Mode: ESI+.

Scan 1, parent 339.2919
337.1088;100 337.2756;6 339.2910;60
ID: Best ion formula, uncertain: C21H39O3+. This scan alone may not settle the call. Some main peaks are unassigned, so the spectrum may be mixed. Observed at 7.4 min.

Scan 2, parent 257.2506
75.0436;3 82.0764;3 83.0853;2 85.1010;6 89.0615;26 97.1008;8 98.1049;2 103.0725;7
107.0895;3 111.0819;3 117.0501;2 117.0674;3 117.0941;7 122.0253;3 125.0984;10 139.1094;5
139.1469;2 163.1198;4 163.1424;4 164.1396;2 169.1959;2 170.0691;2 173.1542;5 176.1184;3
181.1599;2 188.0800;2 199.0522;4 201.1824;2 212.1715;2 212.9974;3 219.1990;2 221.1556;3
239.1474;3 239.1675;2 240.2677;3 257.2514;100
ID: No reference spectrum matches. Formula: undetermined. Observed at 7.5 min.

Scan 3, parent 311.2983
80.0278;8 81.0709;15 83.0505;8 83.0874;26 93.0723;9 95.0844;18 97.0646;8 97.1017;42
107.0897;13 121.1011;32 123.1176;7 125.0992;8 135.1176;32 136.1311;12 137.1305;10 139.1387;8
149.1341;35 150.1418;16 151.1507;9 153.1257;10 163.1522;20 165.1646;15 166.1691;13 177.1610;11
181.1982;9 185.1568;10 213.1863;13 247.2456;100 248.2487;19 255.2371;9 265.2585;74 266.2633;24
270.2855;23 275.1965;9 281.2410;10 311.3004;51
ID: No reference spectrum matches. Formula: undetermined. By mass alone: 97.1017 C7H13+, 81.0709 C6H9+. Observed at 7.5 min.

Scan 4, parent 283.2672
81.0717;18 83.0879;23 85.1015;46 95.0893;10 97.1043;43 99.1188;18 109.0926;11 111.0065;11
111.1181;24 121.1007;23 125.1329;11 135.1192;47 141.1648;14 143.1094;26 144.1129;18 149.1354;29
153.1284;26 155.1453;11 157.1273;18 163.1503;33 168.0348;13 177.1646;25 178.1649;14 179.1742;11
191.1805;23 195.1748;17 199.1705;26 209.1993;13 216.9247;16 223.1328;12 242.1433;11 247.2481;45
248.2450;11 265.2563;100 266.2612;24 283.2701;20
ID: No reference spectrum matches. Formula: undetermined. Precursor loses H2O to 265.2563. Observed at 7.6 min.

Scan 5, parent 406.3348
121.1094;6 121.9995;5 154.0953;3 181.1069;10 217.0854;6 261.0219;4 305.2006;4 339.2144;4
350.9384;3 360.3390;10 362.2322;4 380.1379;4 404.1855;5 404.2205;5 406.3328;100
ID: Best ion formula, uncertain: C25H44NO3+. This scan alone may not settle the call. Observed at 7.6 min.

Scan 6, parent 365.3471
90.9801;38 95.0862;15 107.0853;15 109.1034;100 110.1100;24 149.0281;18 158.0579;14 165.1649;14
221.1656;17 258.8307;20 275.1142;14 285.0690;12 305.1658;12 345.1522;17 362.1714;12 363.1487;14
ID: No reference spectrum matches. Formula: undetermined. By mass alone: 165.1649 C12H21+, 107.0853 C8H11+, 95.0862 C7H11+. Observed at 7.7 min.

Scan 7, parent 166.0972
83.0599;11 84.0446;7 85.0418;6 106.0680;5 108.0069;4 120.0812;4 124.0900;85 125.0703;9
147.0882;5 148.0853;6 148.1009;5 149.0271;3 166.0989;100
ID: Best ion formula, uncertain: C8H12N3O+. This scan alone may not settle the call. Observed at 7.8 min.

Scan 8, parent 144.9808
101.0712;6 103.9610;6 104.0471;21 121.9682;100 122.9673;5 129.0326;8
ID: Best ion formula, uncertain: C2H7ClO3P+. This scan alone may not settle the call. Some main peaks are unassigned, so the spectrum may be mixed. Observed at 7.9 min.

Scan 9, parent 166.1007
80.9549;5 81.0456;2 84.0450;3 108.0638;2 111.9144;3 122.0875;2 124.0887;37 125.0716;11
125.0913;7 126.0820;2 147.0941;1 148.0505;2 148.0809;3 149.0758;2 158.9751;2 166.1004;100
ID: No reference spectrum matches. Formula: undetermined. Observed at 8.0 min.

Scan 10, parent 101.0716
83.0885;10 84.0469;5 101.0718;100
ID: Best ion formula, uncertain: C4H9N2O+. This scan alone may not settle the call. Observed at 8.0 min.

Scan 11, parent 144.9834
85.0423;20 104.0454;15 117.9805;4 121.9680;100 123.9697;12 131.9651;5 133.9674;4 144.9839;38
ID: Best ion formula, uncertain: C5H2N2NaS+. This scan alone may not settle the call. Some main peaks are unassigned, so the spectrum may be mixed. Observed at 8.1 min.

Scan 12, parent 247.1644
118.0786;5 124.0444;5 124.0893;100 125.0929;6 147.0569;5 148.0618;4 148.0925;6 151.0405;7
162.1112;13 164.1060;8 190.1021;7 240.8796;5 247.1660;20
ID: Best ion formula, uncertain: C11H23N2O4+. This scan alone may not settle the call. Observed at 8.1 min.
Fragment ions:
- m/z 247.1660 C11H23N2O4+ precursor
- m/z 164.1060 C10H14NO+ (CH9NO3 lost)

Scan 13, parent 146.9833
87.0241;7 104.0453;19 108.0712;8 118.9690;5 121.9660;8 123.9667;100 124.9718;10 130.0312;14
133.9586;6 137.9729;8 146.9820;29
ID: Likely inorganic or metal-containing ion. Observed at 8.1 min.

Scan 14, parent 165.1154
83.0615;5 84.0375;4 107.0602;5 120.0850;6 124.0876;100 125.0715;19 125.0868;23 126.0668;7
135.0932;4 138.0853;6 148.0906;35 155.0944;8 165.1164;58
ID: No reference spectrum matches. Formula: undetermined. Observed at 8.1 min.

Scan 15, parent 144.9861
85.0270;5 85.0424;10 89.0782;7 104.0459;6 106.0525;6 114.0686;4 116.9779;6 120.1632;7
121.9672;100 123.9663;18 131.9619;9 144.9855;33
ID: Best ion formula, uncertain: C5H2N2NaS+. Some main peaks are unassigned, so the spectrum may be mixed. Observed at 8.2 min.

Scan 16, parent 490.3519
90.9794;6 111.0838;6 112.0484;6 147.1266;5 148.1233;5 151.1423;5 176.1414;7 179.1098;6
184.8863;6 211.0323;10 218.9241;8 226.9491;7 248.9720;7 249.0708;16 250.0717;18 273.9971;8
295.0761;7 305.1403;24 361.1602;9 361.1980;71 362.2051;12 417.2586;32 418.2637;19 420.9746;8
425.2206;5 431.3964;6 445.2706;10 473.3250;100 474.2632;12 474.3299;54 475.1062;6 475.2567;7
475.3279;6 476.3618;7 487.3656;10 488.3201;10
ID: Best ion formula, uncertain: C29H48NO5+. Another ion of the same compound would help confirm this. Observed at 8.2 min.

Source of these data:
Organism: Homo sapiens
Instrument: impact
Preparation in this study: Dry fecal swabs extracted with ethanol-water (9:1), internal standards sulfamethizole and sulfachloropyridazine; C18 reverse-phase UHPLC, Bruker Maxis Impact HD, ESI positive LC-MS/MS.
Time: day 6
Method: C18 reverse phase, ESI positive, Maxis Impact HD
Material: feces
Extract: ethanol-water (9:1)
Clinical group: healthy
Study: Malawi Legume Study
Keywords: Stool, metabolomics
